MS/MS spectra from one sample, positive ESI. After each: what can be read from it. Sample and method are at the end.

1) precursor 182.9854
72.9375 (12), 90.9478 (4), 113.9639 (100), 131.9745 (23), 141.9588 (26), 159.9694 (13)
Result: Likely inorganic or metal-containing ion. (p = 0.80). RT 340 s.

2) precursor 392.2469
67.0546 (60, C5H7+), 69.0703 (10, C5H9+), 81.0701 (100, C6H9+), 83.0857 (8, C6H11+), 93.0700 (11, C7H9+), 95.0856 (96, C7H11+), 107.0856 (12, C8H11+), 109.1013 (45, C8H13+), 121.1013 (15), 123.1169 (32, C9H15+), 131.0857 (9, C10H11+), 133.1013 (7, C10H13+), 135.1170 (13, C10H15+), 137.1327 (18, C10H17+), 145.1013 (7, C11H13+), 147.1169 (7, C11H15+), 149.0235 (7, C8H5O3+), 149.1327 (10, C11H17+), 151.1483 (8, C11H19+), 159.1170 (8, C12H15+), 163.1483 (7, C12H19+), 173.1327 (13, C13H17+), 177.1276 (7, C12H17O+), 187.1482 (7, C14H19+), 243.2110 (15, C18H27+), 261.2215 (15, C18H29O+), 293.2478 (37, C19H33O2+), 294.2511 (7)
Result: Ion C19H38NO5S+, likely [M+NH4]+ of C19H34O5S; structure open. (p = 0.76). RT 266 s.

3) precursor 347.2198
57.0704 (6, C4H9+), 67.0546 (7, C5H7+), 69.0702 (5, C5H9+), 71.0859 (4, C5H11+), 81.0701 (17, C6H9+), 83.0857 (6, C6H11+), 88.1123 (5), 90.9769 (3), 93.0700 (5, C7H9+), 95.0857 (10, C7H11+), 97.1015 (3, C7H13+), 105.0700 (3, C8H9+), 107.0856 (6, C8H11+), 109.1013 (10, C8H13+), 121.1013 (8), 123.0805 (3, C8H11O+), 123.1171 (3, C9H15+), 124.0427 (3), 133.1012 (3, C10H13+), 135.0806 (4, C9H11O+), 135.1169 (4, C10H15+), 137.0964 (4, C9H13O+), 159.1169 (3, C12H15+), 279.2323 (8, C18H31O2+), 280.2360 (3), 315.8804 (3), 332.0793 (3), 347.2198 (100, C19H32NaO4+ (precursor))
Result: Ion C19H32NaO4+, likely [M+Na]+ of C19H32O4; structure open. A better scan would help confirm this. (p = 0.74). RT 349 s.

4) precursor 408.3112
95.0856 (5, C7H11+), 107.0857 (6, C8H11+), 119.0857 (4, C9H11+), 121.1013 (6), 133.1014 (5, C10H13+), 135.1170 (6, C10H15+), 145.1014 (5, C11H13+), 147.1171 (5, C11H15+), 159.1171 (7, C12H15+), 161.1327 (5, C12H17+), 199.1483 (4, C15H19+), 211.1483 (4, C16H19+), 213.1639 (10, C16H21+), 227.1797 (6), 241.1588 (4), 243.2111 (5, C18H27+), 285.2216 (5), 319.2424 (11, C24H31+), 337.2530 (46, C24H33O+), 338.2563 (12), 355.2636 (100, C24H35O2+), 356.2670 (27), 373.2742 (34, C24H37O3+), 374.2775 (9), 408.3113 (7, C24H42NO4+ (precursor))
Result: [M+NH4]+ of C24H38O4; a weak lead is 7alpha-hydroxy-3-oxo-5beta-cholan-24-oate, CC(CCC(=O)O)C1CCC2C3C(O)CC4CC(=O)CCC4(C)C3CCC12C or something close to it. Class: Steroids and steroid derivatives. (p = 0.68). RT 288 s.
Candidates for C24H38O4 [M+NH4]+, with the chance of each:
- Apocholic acid, CC(CCC(=O)O)C1CCC2=C3CCC4CC(O)CCC4(C)C3CC(O)C21C 30%
- 7alpha-hydroxy-3-oxo-5beta-cholan-24-oate, CC(CCC(=O)O)C1CCC2C3C(O)CC4CC(=O)CCC4(C)C3CCC12C 12%
- none of these 58%

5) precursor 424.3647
57.0341 (49, C3H5O+), 57.0704 (8, C4H9+), 69.0703 (9, C5H9+), 71.0859 (7, C5H11+), 75.0444 (100, C3H7O2+), 81.0702 (4, C6H9+), 83.0857 (12, C6H11+), 85.0286 (9, C4H5O2+), 85.1013 (4, C6H13+), 95.0857 (6, C7H11+), 97.1013 (14, C7H13+), 110.0814 (12), 111.1170 (8, C8H15+), 151.0757 (6, C9H11O2+), 191.1069 (7), 315.2898 (19, C19H39O3+), 316.2926 (4), 371.2955 (5)
Result: Ion C22H50NO6+, likely [M+NH4]+ of C22H46O6; structure open. (p = 0.78). RT 337 s.
Candidates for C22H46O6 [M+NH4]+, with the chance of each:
- 3-[16-(2,3-dihydroxypropoxy)hexadecoxy]propane-1,2-diol, OCC(O)COCCCCCCCCCCCCCCCCOCC(O)CO 26%
- none of these 74%

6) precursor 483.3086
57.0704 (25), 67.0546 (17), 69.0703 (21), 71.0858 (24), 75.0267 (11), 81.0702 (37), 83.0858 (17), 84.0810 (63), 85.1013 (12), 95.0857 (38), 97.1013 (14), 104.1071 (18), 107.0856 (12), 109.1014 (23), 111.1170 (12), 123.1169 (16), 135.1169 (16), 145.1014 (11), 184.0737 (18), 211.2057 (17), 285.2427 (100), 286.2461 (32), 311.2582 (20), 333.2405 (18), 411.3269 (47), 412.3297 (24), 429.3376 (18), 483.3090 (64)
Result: Fragments with one fitting formula: 145.1014 C11H13+, 135.1169 C10H15+, 123.1169 C9H15+, 111.1170 C8H15+, 109.1014 C8H13+, 107.0856 C8H11+, 104.1071 C5H14NO+, 97.1013 C7H13+, 95.0857 C7H11+, 85.1013 C6H13+, 84.0810 C5H10N+, 83.0858 C6H11+, 81.0702 C6H9+, 71.0858 C5H11+, 69.0703 C5H9+, 67.0546 C5H7+, 57.0704 C4H9+. Commonly read as 104.1071 (choline), 84.0810 (lysine or pipecolate immonium), though other structures fit. RT 299 s.

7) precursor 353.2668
67.0547 (6, C5H7+), 69.0703 (5, C5H9+), 74.0605 (4), 79.0545 (3, C6H7+), 81.0702 (13, C6H9+), 93.0701 (11, C7H9+), 95.0856 (10, C7H11+), 105.0700 (4, C8H9+), 107.0857 (12, C8H11+), 109.1013 (12, C8H13+), 119.0858 (5, C9H11+), 121.1014 (9), 123.1170 (5, C9H15+), 131.0857 (4, C10H11+), 133.1014 (12, C10H13+), 135.1170 (10, C10H15+), 145.1014 (4, C11H13+), 147.1170 (6, C11H15+), 149.1327 (3, C11H17+), 151.1120 (4, C10H15O+), 159.1172 (3, C12H15+), 165.0913 (25), 179.0343 (4), 189.1640 (3, C14H21+), 205.1226 (6), 299.2003 (5), 317.2117 (5), 353.2670 (100, C19H38NaO4+ (precursor))
Result: Tentative composition C19H38NaO4+. (p = 0.78). RT 302 s.

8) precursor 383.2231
67.0546 (4, C5H7+), 72.0810 (4), 81.0701 (8, C6H9+), 83.0857 (3, C6H11+), 90.9769 (3), 93.0699 (6, C7H9+), 95.0857 (5, C7H11+), 105.0700 (4, C8H9+), 107.0856 (8, C8H11+), 109.1014 (7, C8H13+), 119.0858 (5, C9H11+), 121.1014 (7), 133.0651 (7, C9H9O+), 133.1013 (4, C10H13+), 135.1172 (5, C10H15+), 145.1012 (5, C11H13+), 146.1904 (3), 149.1331 (4, C11H17+), 159.1170 (6, C12H15+), 161.1327 (3, C12H17+), 163.1484 (2, C12H19+), 172.9389 (3), 198.0531 (3), 253.7692 (3), 321.1657 (3), 334.2561 (3), 369.9975 (3), 383.2232 (100, C24H31O4+ (precursor))
Result: Tentative composition C24H31O4+. (p = 0.53). RT 322 s.

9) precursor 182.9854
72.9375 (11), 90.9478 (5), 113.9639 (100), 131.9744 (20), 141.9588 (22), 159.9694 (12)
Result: Likely inorganic or metal-containing ion. (p = 0.80). RT 282 s.

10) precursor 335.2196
55.0548 (1, C4H7+), 67.0546 (1, C5H7+), 69.0703 (1, C5H9+), 81.0700 (1, C6H9+), 83.0857 (1, C6H11+), 93.0699 (1, C7H9+), 95.0856 (1, C7H11+), 97.0648 (1, C6H9O+), 107.0856 (1, C8H11+), 108.0480 (1), 109.1014 (1, C8H13+), 121.1014 (1), 123.0806 (1, C8H11O+), 133.1014 (1, C10H13+), 147.1169 (1, C11H15+), 149.0964 (1, C10H13O+), 187.1517 (2), 195.0993 (1, C9H16NaO3+), 272.2048 (2), 335.2197 (100, C18H32NaO4+ (precursor))
Result: Tentative composition C18H32NaO4+. A better scan would help confirm this. (p = 0.81). RT 281 s.

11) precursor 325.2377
55.0548 (4, C4H7+), 67.0546 (5, C5H7+), 71.0859 (12, C5H11+), 81.0701 (7, C6H9+), 93.0701 (4, C7H9+), 95.0856 (6, C7H11+), 97.1013 (10, C7H13+), 99.0806 (6, C6H11O+), 107.0857 (6, C8H11+), 109.1013 (4, C8H13+), 125.0962 (10, C8H13O+), 275.2009 (5, C18H27O2+), 293.2114 (100, C18H29O3+), 294.2148 (22), 307.2271 (5, C19H31O3+)
Result: A weak lead: FA 18:3;O2 methyl ester, C19H32O4, [M+H]+. (p = 0.66). RT 339 s.

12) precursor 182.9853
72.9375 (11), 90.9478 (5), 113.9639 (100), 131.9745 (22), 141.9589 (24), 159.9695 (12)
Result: Likely inorganic or metal-containing ion. (p = 0.80). RT 304 s.

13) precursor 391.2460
57.0704 (9, C4H9+), 67.0546 (2, C5H7+), 69.0703 (2, C5H9+), 71.0859 (6, C5H11+), 79.0545 (2, C6H7+), 81.0701 (5, C6H9+), 83.0858 (2, C6H11+), 93.0699 (2, C7H9+), 95.0857 (4, C7H11+), 97.1013 (2, C7H13+), 107.0856 (2, C8H11+), 109.1014 (3, C8H13+), 119.0858 (2, C9H11+), 121.1014 (3), 123.1167 (1, C9H15+), 131.1181 (2), 135.1169 (2, C10H15+), 149.0236 (34, C8H5O3+), 149.1328 (1, C11H17+), 150.0270 (3), 167.0341 (2, C8H7O4+), 308.1971 (5), 374.2441 (2), 391.2459 (100, C21H36NaO5+ (precursor))
Result: Tentative composition C21H36NaO5+. (p = 0.80). RT 298 s.
Candidates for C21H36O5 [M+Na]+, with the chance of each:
- 1,4r-diacetoxy-2r-hydroxy-n-heptadec-16-yne, C#CCCCCCCCCCCCC(CC(O)COC(C)=O)OC(C)=O 9%
- [(2R,4R)-2-acetyloxy-1-hydroxyheptadec-16-yn-4-yl] acetate, C#CCCCCCCCCCCCC(CC(CO)OC(C)=O)OC(C)=O 5%
- none of these 86%

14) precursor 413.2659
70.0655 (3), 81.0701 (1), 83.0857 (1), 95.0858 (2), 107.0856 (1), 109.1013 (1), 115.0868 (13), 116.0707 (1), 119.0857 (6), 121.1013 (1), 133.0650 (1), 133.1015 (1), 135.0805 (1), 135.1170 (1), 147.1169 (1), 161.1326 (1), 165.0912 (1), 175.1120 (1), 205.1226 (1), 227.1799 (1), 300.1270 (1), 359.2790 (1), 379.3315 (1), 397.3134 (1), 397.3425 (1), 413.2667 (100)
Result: Fragments with one fitting formula: 165.0912 C10H13O2+, 135.1170 C10H15+, 133.1015 C10H13+, 119.0857 C9H11+, 116.0707 C5H10NO2+, 115.0868 C5H11N2O+, 109.1013 C8H13+, 107.0856 C8H11+, 95.0858 C7H11+, 81.0701 C6H9+, 70.0655 C4H8N+. Commonly read as 70.0655 (proline immonium), though other structures fit. Ranked ion formulas (unconfirmed): C21H37N2O6+ 0.09. RT 289 s.

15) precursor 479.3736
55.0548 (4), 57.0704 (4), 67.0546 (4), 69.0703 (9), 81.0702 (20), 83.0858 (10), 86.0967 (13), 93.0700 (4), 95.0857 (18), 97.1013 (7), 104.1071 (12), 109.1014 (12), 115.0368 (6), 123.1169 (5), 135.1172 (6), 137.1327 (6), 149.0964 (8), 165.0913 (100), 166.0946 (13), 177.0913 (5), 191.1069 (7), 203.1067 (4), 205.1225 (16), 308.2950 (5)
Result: Fragments with one fitting formula: 165.0913 C10H13O2+, 149.0964 C10H13O+, 137.1327 C10H17+, 135.1172 C10H15+, 123.1169 C9H15+, 109.1014 C8H13+, 104.1071 C5H14NO+, 97.1013 C7H13+, 95.0857 C7H11+, 86.0967 C5H12N+, 83.0858 C6H11+, 81.0702 C6H9+, 69.0703 C5H9+. RT 335 s.

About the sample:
Organism: Mus musculus
MS platform: Q Exactive
Method: C18 positive mode DDA Q Exactive
Material: feces
Project: Maternal Infant Mouse Antibiotics
